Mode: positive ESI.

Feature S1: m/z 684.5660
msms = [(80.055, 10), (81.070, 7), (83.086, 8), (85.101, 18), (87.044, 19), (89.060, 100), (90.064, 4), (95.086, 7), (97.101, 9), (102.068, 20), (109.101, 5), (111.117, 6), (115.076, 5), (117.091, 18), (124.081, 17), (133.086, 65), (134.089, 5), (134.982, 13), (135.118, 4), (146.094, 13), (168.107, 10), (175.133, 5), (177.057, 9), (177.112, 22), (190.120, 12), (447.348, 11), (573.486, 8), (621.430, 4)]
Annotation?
Tentatively CCCCCCCCCCCCCCCCCCOCCOCCOCCOCCOCCOCCOCCOCCOCCO or a related isomer (C36H74O10, [M+NH4]+). Likely class: Organooxygen compounds. (p = 0.67). Elutes at 6.2 min.
Assigned peaks: 81.070 C6H9+; 83.086 C6H11+; 85.101 C6H13+; 87.044 C4H7O2+; 95.086 C7H11+; 97.101 C7H13+; 109.101 C8H13+; 111.117 C8H15+; 115.076 C6H11O2+; 117.091 C6H13O2+; 175.133 C9H19O3+
Candidates for C36H74O10 [M+NH4]+, with the chance of each: 67% CCCCCCCCCCCCCCCCCCOCCOCCOCCOCCOCCOCCOCCOCCOCCO; 33% other

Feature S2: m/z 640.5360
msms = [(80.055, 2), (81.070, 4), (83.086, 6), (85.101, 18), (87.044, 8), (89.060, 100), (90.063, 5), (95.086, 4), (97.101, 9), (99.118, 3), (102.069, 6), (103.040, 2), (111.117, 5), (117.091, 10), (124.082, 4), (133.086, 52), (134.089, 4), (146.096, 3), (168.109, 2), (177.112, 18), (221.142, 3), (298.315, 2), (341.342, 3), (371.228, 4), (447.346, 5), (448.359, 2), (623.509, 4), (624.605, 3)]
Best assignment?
Tentatively CCCCCCCCCCCCCCCCCCOCCOCCOCCOCCOCCOCCOCCOCCO or a related isomer (C34H70O9, [M+NH4]+). (p = 0.61). Elutes at 6.2 min.
Assigned peaks: 83.086 C6H11+; 85.101 C6H13+; 87.044 C4H7O2+; 97.101 C7H13+; 111.117 C8H15+; 117.091 C6H13O2+; 623.509 C34H71O9+ (NH3 lost)
Candidates for C34H70O9 [M+NH4]+, with the chance of each: 61% CCCCCCCCCCCCCCCCCCOCCOCCOCCOCCOCCOCCOCCOCCO; 39% other

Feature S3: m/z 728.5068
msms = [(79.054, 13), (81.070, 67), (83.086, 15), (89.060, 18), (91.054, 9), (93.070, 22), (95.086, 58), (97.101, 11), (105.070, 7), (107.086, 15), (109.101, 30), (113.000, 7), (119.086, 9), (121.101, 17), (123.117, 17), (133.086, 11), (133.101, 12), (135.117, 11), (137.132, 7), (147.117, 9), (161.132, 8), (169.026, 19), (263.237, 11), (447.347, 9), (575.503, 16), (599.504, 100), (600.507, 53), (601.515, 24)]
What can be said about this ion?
By mass alone: 161.132 C12H17+, 147.117 C11H15+, 137.132 C10H17+, 135.117 C10H15+, 133.101 C10H13+, 123.117 C9H15+, 121.101 C9H13+, 119.086 C9H11+, 109.101 C8H13+, 107.086 C8H11+, 105.070 C8H9+, 97.101 C7H13+, 95.086 C7H11+, 93.070 C7H9+, 91.054 C7H7+, 89.060 C4H9O2+, 83.086 C6H11+, 81.070 C6H9+, 79.054 C6H7+. Often a marker: 89.060 (polyethylene glycol unit); isomers are possible. Elutes at 6.2 min.

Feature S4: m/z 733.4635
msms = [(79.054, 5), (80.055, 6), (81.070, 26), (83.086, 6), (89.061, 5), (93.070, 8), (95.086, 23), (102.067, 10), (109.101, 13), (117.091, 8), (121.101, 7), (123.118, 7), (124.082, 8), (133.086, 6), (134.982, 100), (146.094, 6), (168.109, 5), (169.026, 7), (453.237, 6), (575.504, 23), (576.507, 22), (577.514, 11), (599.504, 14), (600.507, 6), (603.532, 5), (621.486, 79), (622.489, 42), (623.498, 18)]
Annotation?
By mass alone: 133.086 C6H13O3+, 121.101 C9H13+, 109.101 C8H13+, 95.086 C7H11+, 93.070 C7H9+, 89.061 C4H9O2+, 83.086 C6H11+, 81.070 C6H9+, 79.054 C6H7+. Elutes at 6.2 min.

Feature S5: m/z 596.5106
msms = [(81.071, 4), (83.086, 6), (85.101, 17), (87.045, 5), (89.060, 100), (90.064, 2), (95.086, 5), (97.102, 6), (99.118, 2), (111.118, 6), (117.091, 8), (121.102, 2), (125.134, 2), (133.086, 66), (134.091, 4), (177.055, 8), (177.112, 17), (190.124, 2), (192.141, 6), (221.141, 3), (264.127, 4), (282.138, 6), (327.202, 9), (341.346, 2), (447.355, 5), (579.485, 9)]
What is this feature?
Tentatively CCCCCCCCCCCCCCCCCCOCCOCCOCCOCCOCCOCCOCCO or a related isomer (C32H66O8, [M+NH4]+). Likely class: Organooxygen compounds. (p = 0.64). Elutes at 6.3 min.
Assigned peaks: 81.071 C6H9+; 83.086 C6H11+; 85.101 C6H13+; 87.045 C4H7O2+; 95.086 C7H11+; 117.091 C6H13O2+; 327.202 C14H31O8+; 579.485 C32H67O8+ (NH3 lost)
Candidates for C32H66O8 [M+NH4]+, with the chance of each: 64% CCCCCCCCCCCCCCCCCCOCCOCCOCCOCCOCCOCCOCCO; 36% other

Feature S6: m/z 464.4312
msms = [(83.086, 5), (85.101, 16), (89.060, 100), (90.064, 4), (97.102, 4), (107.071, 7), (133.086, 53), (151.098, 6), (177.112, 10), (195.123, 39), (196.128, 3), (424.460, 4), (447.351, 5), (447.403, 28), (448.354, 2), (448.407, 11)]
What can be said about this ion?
Tentatively 2-[2-[2-(2-octadecoxyethoxy)ethoxy]ethoxy]ethanol, CCCCCCCCCCCCCCCCCCOCCOCCOCCOCCO or a related isomer (C26H54O5, [M+NH4]+). (p = 0.69). Elutes at 6.3 min.
Assigned peaks: 83.086 C6H11+; 85.101 C6H13+; 107.071 C4H11O3+; 195.123 C8H19O5+; 447.403 C26H55O5+ (NH3 lost)
Candidates for C26H54O5 [M+NH4]+, with the chance of each: 69% 2-[2-[2-(2-octadecoxyethoxy)ethoxy]ethoxy]ethanol, CCCCCCCCCCCCCCCCCCOCCOCCOCCOCCO; 31% other

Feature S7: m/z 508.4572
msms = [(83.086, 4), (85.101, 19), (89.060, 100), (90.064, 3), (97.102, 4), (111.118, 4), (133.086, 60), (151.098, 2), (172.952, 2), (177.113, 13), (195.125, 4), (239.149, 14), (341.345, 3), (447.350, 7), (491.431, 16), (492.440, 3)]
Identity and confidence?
Tentatively 2-[2-[2-[2-(2-octadecoxyethoxy)ethoxy]ethoxy]ethoxy]ethanol, CCCCCCCCCCCCCCCCCCOCCOCCOCCOCCOCCO or a related isomer (C28H58O6, [M+NH4]+). Likely class: Organooxygen compounds. (p = 0.60). Elutes at 6.3 min.
Assigned peaks: 85.101 C6H13+; 97.102 C7H13+; 239.149 C10H23O6+; 491.431 C28H59O6+ (NH3 lost)
Candidates for C28H58O6 [M+NH4]+, with the chance of each: 60% 2-[2-[2-[2-(2-octadecoxyethoxy)ethoxy]ethoxy]ethoxy]ethanol, CCCCCCCCCCCCCCCCCCOCCOCCOCCOCCOCCO; 40% other

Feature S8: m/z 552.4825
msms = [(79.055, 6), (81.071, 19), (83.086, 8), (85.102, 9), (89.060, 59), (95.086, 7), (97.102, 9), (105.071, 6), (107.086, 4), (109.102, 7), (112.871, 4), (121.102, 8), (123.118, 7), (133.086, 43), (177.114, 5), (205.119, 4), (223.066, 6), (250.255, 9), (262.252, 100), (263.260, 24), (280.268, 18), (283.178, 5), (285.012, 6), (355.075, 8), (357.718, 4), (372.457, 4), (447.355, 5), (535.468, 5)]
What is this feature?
Composition C30H66NO7+; not identified further. Likely class: Organooxygen compounds. This scan alone may not settle the call. (p = 0.95). Elutes at 6.3 min.
Assigned peaks: 79.055 C6H7+; 81.071 C6H9+; 83.086 C6H11+; 85.102 C6H13+; 95.086 C7H11+; 97.102 C7H13+; 107.086 C8H11+; 109.102 C8H13+; 262.252 C18H32N+

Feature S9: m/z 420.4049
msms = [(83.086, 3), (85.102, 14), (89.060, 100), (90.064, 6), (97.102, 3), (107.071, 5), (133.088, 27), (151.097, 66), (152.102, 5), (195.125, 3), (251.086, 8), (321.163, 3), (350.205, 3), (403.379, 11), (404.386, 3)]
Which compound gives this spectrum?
Tentatively 2-[2-(2-octadecoxyethoxy)ethoxy]ethanol, CCCCCCCCCCCCCCCCCCOCCOCCOCCO or a related isomer (C24H50O4, [M+NH4]+). Likely class: Organooxygen compounds. (p = 0.66). Elutes at 6.3 min.
Assigned peaks: 85.102 C6H13+; 107.071 C4H11O3+; 151.097 C6H15O4+; 403.379 C24H51O4+ (NH3 lost)
Candidates for C24H50O4 [M+NH4]+, with the chance of each: 66% 2-[2-(2-octadecoxyethoxy)ethoxy]ethanol, CCCCCCCCCCCCCCCCCCOCCOCCOCCO; 3% CC(C)CCCCCCCCCCCCCCCOCCOCCOCCO (in silico); 31% other

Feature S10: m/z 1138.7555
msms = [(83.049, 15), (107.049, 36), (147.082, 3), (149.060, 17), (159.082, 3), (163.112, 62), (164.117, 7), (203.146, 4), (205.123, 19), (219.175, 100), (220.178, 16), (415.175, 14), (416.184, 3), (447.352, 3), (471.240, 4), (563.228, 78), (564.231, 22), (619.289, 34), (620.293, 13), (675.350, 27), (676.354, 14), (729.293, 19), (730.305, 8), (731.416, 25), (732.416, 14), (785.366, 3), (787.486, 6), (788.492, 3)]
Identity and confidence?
Best ion formula, uncertain: C69H104NO12+. (p = 0.55). Elutes at 6.3 min.
Assigned peaks: 83.049 C5H7O+; 107.049 C7H7O+; 149.060 C9H9O2+; 163.112 C11H15O+; 205.123 C13H17O2+; 219.175 C15H23O+; 415.175 C23H27O7+; 675.350 C40H51O9+; 729.293 C41H45O12+; 731.416 C44H59O9+
Candidates for C69H100O12 [M+NH4]+, with the chance of each: 11% CC(C)(C)c1cc(CCC(=O)OC(OC(=O)CCc2cc(C(C)(C)C)c(O)c(C(C)(C)C)c2)(OC(=O)CCc2cc(C(C)(C)C)c(O)c(C(C)(C)C)c2)OC(=O)CCc2cc(C(C)(C)C)c(O)c(C(C)(C)C)c2)cc(C(C)(C)C)c1O; 9% CC(C)(C)c1cc(CCC(=O)OCC(COC(=O)CCc2cc(C(C)(C)C)c(O)c(C(C)(C)C)c2)(COC(=O)CCc2cc(C(C)(C)C)c(O)c(C(C)(C)C)c2)COC(=O)CCc2cc(C(C)(C)C)c(O)c(C(C)(C)C)c2)ccc1O; 80% other

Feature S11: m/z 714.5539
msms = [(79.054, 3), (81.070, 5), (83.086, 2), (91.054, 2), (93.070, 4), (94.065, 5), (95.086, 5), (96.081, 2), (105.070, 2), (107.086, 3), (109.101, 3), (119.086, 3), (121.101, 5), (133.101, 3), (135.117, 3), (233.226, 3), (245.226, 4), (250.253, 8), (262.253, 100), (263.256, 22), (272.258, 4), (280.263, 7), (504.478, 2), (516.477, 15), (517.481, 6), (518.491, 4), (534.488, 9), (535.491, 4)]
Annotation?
Tentatively the lipid HexCer 34:2;O3 (C40H75NO9, [M+H]+). (p = 0.52). Elutes at 6.3 min.
Assigned peaks: 81.070 C6H9+; 94.065 C6H8N+; 95.086 C7H11+; 121.101 C9H13+; 245.226 C18H29+; 250.253 C17H32N+; 262.253 C18H32N+; 272.258 C16H34NO2+; 280.263 C18H34NO+; 516.477 C34H62NO2+; 518.491 C34H64NO2+; 534.488 C34H64NO3+

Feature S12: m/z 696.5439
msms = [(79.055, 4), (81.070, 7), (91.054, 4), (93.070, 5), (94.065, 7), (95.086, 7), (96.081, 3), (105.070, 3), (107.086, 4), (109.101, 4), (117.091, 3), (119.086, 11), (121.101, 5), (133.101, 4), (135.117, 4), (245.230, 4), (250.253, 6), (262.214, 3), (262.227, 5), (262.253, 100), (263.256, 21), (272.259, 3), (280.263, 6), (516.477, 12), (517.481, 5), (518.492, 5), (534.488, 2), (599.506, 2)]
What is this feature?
Tentatively the lipid HexCer 34:3;O2 (C40H73NO8, [M+H]+). (p = 0.55). Elutes at 6.3 min.
Assigned peaks: 81.070 C6H9+; 93.070 C7H9+; 94.065 C6H8N+; 95.086 C7H11+; 107.086 C8H11+; 109.101 C8H13+; 119.086 C9H11+; 121.101 C9H13+; 250.253 C17H32N+; 262.253 C18H32N+; 280.263 C18H34NO+; 516.477 C34H62NO2+; 518.492 C34H64NO2+

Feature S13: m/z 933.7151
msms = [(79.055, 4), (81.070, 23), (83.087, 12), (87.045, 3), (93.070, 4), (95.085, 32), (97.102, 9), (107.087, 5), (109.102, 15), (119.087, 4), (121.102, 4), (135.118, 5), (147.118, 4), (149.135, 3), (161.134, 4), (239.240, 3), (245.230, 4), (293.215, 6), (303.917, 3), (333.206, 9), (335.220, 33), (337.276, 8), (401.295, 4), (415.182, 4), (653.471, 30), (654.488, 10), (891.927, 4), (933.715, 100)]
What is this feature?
Best ion formula, uncertain: C57H98NaO8+. Elutes at 6.3 min.
Assigned peaks: 79.055 C6H7+; 81.070 C6H9+; 83.087 C6H11+; 87.045 C4H7O2+; 93.070 C7H9+; 95.085 C7H11+; 97.102 C7H13+; 121.102 C9H13+; 333.206 C20H29O4+; 335.220 C18H32NaO4+; 337.276 C21H37O3+; 654.488 C41H66O6+•; 933.715 C57H98NaO8+ precursor

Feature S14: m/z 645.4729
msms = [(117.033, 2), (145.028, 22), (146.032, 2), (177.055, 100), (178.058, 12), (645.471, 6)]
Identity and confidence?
Best ion formula, uncertain: C39H65O7+. (p = 0.87). Elutes at 6.4 min.
Assigned peaks: 145.028 C9H5O2+; 177.055 C10H9O3+; 645.471 C39H65O7+ precursor

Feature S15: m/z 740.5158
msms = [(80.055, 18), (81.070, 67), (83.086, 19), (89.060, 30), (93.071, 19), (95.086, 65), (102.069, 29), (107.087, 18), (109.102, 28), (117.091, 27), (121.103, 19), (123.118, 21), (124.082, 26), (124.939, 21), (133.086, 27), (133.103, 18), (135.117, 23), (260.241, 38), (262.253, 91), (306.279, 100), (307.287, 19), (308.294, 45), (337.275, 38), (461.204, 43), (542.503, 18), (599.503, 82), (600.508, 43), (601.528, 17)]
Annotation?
By mass alone: 135.117 C10H15+, 95.086 C7H11+, 93.071 C7H9+, 89.060 C4H9O2+, 83.086 C6H11+, 81.070 C6H9+. Often a marker: 89.060 (polyethylene glycol unit); isomers are possible. Elutes at 6.4 min.

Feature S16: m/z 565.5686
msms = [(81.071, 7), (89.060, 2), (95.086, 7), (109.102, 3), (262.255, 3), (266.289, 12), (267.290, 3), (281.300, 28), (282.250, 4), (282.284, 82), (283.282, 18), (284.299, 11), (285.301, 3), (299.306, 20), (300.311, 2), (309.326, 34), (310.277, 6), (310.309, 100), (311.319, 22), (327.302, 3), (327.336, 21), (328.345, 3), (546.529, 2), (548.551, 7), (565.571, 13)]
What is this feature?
Likely N-[2-(hexadecanoylamino)ethyl]octadecanamide, CCCCCCCCCCCCCCCCCC(=O)NCCNC(=O)CCCCCCCCCCCCCCC or a close isomer (C36H72N2O2, [M+H]+). (p = 0.72). Elutes at 6.4 min.
Assigned peaks: 81.071 C6H9+; 95.086 C7H11+; 299.306 C18H39N2O+; 309.326 C20H41N2+; 310.309 C20H40NO+; 327.336 C20H43N2O+; 565.571 C36H73N2O2+ precursor
Candidates for C36H72N2O2 [M+H]+, with the chance of each: 72% N-[2-(hexadecanoylamino)ethyl]octadecanamide, CCCCCCCCCCCCCCCCCC(=O)NCCNC(=O)CCCCCCCCCCCCCCC; 28% other

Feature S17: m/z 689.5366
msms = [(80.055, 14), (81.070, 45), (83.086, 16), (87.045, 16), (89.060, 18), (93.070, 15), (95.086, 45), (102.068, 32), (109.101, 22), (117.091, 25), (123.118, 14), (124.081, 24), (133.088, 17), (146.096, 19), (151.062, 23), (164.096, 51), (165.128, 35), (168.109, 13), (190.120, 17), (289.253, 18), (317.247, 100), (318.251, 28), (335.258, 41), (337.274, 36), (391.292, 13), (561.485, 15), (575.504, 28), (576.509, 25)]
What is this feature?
By mass alone: 146.096 C10H12N+, 117.091 C6H13O2+, 109.101 C8H13+, 95.086 C7H11+, 93.070 C7H9+, 89.060 C4H9O2+, 83.086 C6H11+, 81.070 C6H9+. Often a marker: 89.060 (polyethylene glycol unit); isomers are possible. Elutes at 6.4 min.

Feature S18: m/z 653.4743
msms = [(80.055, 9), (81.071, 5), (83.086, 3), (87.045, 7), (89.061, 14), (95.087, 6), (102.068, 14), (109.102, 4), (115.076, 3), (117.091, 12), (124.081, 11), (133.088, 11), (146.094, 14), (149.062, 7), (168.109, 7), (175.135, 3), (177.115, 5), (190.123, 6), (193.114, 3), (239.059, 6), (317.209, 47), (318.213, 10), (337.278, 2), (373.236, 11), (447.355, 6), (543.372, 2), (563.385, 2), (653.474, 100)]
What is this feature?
Best ion formula, uncertain: C39H66NaO6+. Elutes at 6.4 min.
Assigned peaks: 81.071 C6H9+; 83.086 C6H11+; 87.045 C4H7O2+; 95.087 C7H11+; 109.102 C8H13+; 115.076 C6H11O2+; 117.091 C6H13O2+; 317.209 C18H30NaO3+; 653.474 C39H66NaO6+ precursor

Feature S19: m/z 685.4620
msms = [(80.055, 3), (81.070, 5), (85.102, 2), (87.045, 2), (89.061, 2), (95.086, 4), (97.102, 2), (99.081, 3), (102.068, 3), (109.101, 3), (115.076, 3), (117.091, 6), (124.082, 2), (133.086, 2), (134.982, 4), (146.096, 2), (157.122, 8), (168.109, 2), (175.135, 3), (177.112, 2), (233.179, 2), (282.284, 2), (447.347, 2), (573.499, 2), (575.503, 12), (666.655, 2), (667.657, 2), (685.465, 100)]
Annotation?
Best ion formula, uncertain: C39H66NaO8+. Another ion of the same compound would help confirm this. (p = 0.54). Elutes at 6.4 min.
Assigned peaks: 81.070 C6H9+; 85.102 C6H13+; 87.045 C4H7O2+; 95.086 C7H11+; 99.081 C6H11O+; 109.101 C8H13+; 115.076 C6H11O2+; 117.091 C6H13O2+; 157.122 C9H17O2+; 685.465 C39H66NaO8+ precursor

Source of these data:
Species: Zea mays with Bacillus subtilis
Mass spectrometer: Q-Exactive
Preparation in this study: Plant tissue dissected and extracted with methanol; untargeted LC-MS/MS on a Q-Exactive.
Treatment: Bacillus subtilis inoculation
Material: corn plant tissue
Extract: methanol
Project: Corn-Bacillus Interaction V
Keywords: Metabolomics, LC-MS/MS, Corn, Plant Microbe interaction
